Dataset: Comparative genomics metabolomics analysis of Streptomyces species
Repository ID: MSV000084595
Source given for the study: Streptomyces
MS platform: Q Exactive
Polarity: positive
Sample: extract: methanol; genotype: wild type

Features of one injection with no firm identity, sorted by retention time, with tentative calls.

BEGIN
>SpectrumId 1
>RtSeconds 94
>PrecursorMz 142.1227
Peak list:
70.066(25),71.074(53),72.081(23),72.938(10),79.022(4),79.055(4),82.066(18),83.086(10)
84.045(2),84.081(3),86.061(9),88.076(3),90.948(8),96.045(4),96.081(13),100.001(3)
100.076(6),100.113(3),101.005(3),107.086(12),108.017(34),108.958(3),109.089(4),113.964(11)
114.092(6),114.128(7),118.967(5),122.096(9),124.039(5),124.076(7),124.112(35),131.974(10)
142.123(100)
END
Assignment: Ion C8H16NO+, likely [M+H]+ of C8H15NO; structure open. Estimated probability 0.83.
Fragment ions: 142.123: precursor; 124.112: C8H14N+ (H2O lost); 114.128: C7H16N+ (CO lost); 114.092: C6H12NO+ (C2H4 lost); 107.086: C8H11+ (H2O + NH3 lost); 100.113: C6H14N+ (C2H2O lost); 100.076: C5H10NO+ (C3H6 lost); 96.081: C6H10N+ (C2H6O lost); 88.076: C4H10NO+ (C4H6 lost); 86.061: C4H8NO+ (C4H8 lost); 84.081: C5H10N+ (C3H6O lost); 84.045: C4H6NO+ (C4H10 lost); 83.086: C6H11+ (C2H5NO lost); 82.066: C5H8N+ (C3H8O lost); 79.055: C6H7+ (C2H9NO lost); 72.081: C4H10N+ (C4H6O lost); 70.066: C4H8N+ (C4H8O lost)

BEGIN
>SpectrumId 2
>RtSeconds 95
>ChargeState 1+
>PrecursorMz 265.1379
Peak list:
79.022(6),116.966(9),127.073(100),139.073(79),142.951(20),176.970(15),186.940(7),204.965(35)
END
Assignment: Tentatively Nc1nc(N)nc(NCNc2nc(N)nc(N)n2)n1 (C7H12N12, [M+H]+). This scan alone may not settle the call. Estimated probability 0.58.
Candidates for C7H12N12 [M+H]+, with the chance of each: Nc1nc(N)nc(NCNc2nc(N)nc(N)n2)n1 58%; other 42%

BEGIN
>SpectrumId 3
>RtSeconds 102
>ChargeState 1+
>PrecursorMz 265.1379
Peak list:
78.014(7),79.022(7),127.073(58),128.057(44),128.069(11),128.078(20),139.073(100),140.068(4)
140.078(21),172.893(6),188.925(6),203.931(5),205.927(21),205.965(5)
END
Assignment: Tentatively Nc1nc(N)nc(NCNc2nc(N)nc(N)n2)n1 (C7H12N12, [M+H]+). Estimated probability 0.64.
Candidates for C7H12N12 [M+H]+, with the chance of each: Nc1nc(N)nc(NCNc2nc(N)nc(N)n2)n1 64%; other 36%

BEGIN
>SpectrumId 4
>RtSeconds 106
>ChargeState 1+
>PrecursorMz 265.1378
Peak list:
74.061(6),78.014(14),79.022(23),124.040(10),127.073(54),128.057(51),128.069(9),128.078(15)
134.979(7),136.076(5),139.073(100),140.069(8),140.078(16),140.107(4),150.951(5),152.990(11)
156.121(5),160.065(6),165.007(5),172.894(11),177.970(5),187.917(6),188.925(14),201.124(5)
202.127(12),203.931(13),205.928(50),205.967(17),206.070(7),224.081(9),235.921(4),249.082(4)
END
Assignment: Tentatively Nc1nc(N)nc(NCNc2nc(N)nc(N)n2)n1 (C7H12N12, [M+H]+). Some main peaks are unassigned, so the spectrum may be mixed.

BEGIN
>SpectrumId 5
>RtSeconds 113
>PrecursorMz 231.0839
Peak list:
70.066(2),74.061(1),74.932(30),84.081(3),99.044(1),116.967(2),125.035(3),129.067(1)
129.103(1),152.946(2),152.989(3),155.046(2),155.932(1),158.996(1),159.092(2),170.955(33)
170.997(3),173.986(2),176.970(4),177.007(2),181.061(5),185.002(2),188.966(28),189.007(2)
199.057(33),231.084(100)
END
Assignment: Neutral losses: CH4O to 199.057. By mass alone: 159.092 C10H11N2+, 155.046 C6H7N2O3+, 125.035 C5H5N2O2+, 84.081 C5H10N+, 70.066 C4H8N+.

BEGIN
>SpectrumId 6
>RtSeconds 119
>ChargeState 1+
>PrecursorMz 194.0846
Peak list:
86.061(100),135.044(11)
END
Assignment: Ion C7H16NO3S+, likely [M+H]+ of C7H15NO3S; structure open. Estimated probability 0.86.
Fragment ions: 86.061: C4H8NO+

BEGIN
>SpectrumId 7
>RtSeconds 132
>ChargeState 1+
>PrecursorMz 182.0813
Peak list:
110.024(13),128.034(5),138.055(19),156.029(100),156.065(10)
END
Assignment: Ion C9H12NO3+, likely [M+H]+ of C9H11NO3; structure open. Some main peaks are unassigned, so the spectrum may be mixed.

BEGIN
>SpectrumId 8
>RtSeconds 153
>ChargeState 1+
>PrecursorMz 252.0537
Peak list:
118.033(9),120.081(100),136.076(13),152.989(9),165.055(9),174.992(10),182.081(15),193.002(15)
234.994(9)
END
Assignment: Ion C8H14NO6S+, likely [M+H]+ of C8H13NO6S; structure open. This scan alone may not settle the call. Estimated probability 0.90.
Fragment ions: 136.076: C8H10NO+; 120.081: C8H10N+; 118.033: C4H8NOS+
Candidates for C8H13NO6S [M+H]+, with the chance of each: COC(=O)CC(SCC(N)C(=O)O)C(=O)O 10%; COC(=O)C(CC(=O)O)SCC(N)C(=O)O 8%; other 82%

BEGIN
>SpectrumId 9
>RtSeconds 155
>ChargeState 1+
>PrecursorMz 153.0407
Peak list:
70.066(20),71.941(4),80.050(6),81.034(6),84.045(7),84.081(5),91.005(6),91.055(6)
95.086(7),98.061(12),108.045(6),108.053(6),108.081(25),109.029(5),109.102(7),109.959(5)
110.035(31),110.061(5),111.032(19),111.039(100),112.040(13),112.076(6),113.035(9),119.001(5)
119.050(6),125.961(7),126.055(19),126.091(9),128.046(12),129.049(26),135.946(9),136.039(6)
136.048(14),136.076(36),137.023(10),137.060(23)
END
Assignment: Ion C5H5N4O2+, likely [M+H]+ of C5H4N4O2; structure open. Some main peaks are unassigned, so the spectrum may be mixed.

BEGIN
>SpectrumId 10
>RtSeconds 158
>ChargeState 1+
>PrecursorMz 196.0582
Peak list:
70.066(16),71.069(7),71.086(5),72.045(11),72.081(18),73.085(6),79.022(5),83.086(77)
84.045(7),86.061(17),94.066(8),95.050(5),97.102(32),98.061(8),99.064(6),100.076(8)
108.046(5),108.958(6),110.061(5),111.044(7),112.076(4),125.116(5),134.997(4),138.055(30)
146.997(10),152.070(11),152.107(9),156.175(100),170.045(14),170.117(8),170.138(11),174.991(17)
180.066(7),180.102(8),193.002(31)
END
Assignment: Best ion formula, uncertain: C7H11NNaO4+. This ion alone may not settle the call. Some main peaks are unassigned, so the spectrum may be mixed.

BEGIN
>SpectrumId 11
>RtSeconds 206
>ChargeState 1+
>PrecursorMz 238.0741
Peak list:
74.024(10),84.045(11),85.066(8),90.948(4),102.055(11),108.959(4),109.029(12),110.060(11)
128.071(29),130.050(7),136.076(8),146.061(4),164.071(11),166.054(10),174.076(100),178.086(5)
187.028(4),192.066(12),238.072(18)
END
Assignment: Best ion formula, uncertain: C8H16NO5S+. The call may need more than this one scan. Estimated probability 0.68.
Fragment ions: 174.076: C7H12NO4+ (CH4OS lost); 166.054: C5H12NO3S+ (C3H4O2 lost); 136.076: C8H10NO+; 130.050: C5H8NO3+; 128.071: C6H10NO2+; 110.060: C6H8NO+; 109.029: C6H5O2+; 108.959: CHO4S+; 102.055: C4H8NO2+; 85.066: C5H9O+; 84.045: C4H6NO+; 74.024: C2H4NO2+
Candidates for C8H15NO5S [M+H]+, with the chance of each: CC(O)C(=O)NC(CCS(C)=O)C(=O)O (in silico) 12%; other 88%

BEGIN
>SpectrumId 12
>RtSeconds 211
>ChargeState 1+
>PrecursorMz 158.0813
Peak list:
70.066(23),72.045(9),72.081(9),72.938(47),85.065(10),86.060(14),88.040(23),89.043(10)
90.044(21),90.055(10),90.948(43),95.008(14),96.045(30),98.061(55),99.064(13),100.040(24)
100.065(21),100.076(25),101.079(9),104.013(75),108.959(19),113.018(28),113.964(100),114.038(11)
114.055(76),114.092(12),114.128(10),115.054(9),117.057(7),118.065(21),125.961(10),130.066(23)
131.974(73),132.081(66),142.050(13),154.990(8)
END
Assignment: Best ion formula, uncertain: C7H12NO3+. Some main peaks are unassigned, so the spectrum may be mixed.

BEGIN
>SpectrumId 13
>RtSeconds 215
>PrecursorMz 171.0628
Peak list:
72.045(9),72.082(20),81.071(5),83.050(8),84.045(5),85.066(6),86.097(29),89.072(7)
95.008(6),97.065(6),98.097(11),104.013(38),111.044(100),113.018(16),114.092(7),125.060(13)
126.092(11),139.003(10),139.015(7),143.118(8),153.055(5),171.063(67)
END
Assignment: By mass alone: 85.066 C5H9O+.

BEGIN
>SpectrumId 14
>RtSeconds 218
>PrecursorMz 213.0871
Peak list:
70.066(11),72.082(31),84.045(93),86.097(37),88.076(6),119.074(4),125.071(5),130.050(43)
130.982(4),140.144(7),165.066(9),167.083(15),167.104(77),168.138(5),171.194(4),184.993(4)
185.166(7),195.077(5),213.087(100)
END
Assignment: Best ion formula, uncertain: C9H13N2O4+. Possibly formed in the source. Estimated probability 0.87.
Fragment ions: 213.087: precursor; 195.077: C9H11N2O3+ (H2O lost); 167.083: C8H11N2O2+ (CH2O2 lost); 165.066: C8H9N2O2+ (CH4O2 lost); 130.050: C5H8NO3+ (C4H5NO lost); 125.071: C6H9N2O+ (C3H4O3 lost); 88.076: C4H10NO+; 84.045: C4H6NO+; 72.082: C4H10N+; 70.066: C4H8N+

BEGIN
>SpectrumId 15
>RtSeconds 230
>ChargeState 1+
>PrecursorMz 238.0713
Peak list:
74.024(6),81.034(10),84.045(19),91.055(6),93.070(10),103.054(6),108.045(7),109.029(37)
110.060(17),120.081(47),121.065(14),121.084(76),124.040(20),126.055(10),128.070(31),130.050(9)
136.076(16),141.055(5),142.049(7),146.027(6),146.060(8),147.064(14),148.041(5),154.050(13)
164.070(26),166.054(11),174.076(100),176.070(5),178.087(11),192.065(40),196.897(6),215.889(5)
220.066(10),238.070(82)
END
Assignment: Best ion formula, uncertain: C11H12NO5+. Class: Carboxylic acids and derivatives. Estimated probability 0.81.
Fragment ions: 238.070: precursor; 192.065: C10H10NO3+ (CH2O2 lost); 164.070: C9H10NO2+ (C2H2O3 lost); 154.050: C7H8NO3+ (C4H4O2 lost); 146.060: C9H8NO+ (C2H4O4 lost); 141.055: C7H9O3+ (C4H3NO2 lost); 136.076: C8H10NO+; 130.050: C5H8NO3+; 126.055: C6H8NO2+; 124.040: C6H6NO2+; 121.065: C8H9O+; 120.081: C8H10N+; 110.060: C6H8NO+; 109.029: C6H5O2+; 108.045: C6H6NO+; 103.054: C8H7+; 93.070: C7H9+; 91.055: C7H7+; 84.045: C4H6NO+; 81.034: C5H5O+; 74.024: C2H4NO2+

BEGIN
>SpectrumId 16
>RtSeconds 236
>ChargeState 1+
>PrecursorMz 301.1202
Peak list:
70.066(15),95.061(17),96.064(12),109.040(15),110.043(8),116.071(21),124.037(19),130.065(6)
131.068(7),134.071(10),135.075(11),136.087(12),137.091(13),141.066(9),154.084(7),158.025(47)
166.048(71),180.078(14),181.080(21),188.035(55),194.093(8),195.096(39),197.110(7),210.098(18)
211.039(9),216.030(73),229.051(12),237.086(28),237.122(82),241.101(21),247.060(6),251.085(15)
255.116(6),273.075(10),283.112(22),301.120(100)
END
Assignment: By mass alone: 141.066 C6H9N2O2+, 136.087 C7H10N3+, 134.071 C7H8N3+, 130.065 C9H8N+, 116.071 C5H10NO2+, 109.040 C5H5N2O+, 95.061 C5H7N2+.
